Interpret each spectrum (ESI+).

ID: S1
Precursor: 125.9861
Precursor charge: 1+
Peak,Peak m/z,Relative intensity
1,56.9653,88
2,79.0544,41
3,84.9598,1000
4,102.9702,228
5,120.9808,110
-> Reads as calcium adduct ion (CaC3H4NO2+). (p = 0.65). RT 231 s.

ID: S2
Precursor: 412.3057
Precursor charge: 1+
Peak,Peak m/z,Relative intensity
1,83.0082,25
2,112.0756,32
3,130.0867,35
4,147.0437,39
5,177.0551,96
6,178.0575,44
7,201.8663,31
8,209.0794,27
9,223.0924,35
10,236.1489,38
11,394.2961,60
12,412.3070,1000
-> Tentative composition C23H42NO5+. (p = 0.78). RT 231 s.
Possible structures for C23H41NO5 [M+H]+ (probability): 0.12 CN1C(CO)C(O)C(O)C(O)C1CCCCCOCC12CC3CC(CC(C3)C1)C2 | 0.88 other
Peaks: 112.0756 = C6H10NO+ | 130.0867 = C6H12NO2+ | 147.0437 = C9H7O2+ | 177.0551 = C10H9O3+ | 236.1489 = C10H22NO5+ (loss of C13H20) | 394.2961 = C23H40NO4+ (loss of H2O) | 412.3070 = C23H42NO5+ precursor

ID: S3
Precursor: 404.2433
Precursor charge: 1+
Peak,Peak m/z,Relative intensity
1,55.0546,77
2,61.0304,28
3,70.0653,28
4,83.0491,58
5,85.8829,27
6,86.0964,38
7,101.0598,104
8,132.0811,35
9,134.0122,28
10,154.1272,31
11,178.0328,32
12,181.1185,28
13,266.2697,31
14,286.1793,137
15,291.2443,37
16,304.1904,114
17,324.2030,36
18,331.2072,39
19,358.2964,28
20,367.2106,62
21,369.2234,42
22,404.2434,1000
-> Candidate ion formulas, none certain: C23H34NO5+ 0.51. Assuming C23H34NO5+: fragments: 304.1904 C18H26NO3+, 286.1793 C18H24NO2+, 132.0811 C9H10N+, 101.0598 C5H9O2+, 86.0964 C5H12N+, 83.0491 C5H7O+, 70.0653 C4H8N+, 55.0546 C4H7+. RT 232 s.

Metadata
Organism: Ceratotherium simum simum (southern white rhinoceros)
Acquired on: Q Exactive
Study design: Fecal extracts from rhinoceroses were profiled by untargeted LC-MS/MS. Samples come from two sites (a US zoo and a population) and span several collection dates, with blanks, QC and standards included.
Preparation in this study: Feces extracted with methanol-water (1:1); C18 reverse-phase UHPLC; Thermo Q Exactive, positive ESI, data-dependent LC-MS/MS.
Run details: latitude and longitude as deposited: 32.88 N, 117.23 W; health: healthy; method: C18 reverse phase, positive ESI, Q Exactive; setting: zoo; extract: methanol-water (1:1); sex: female; material: feces
Study: SD Zoo - Rhino fecal samples 2019
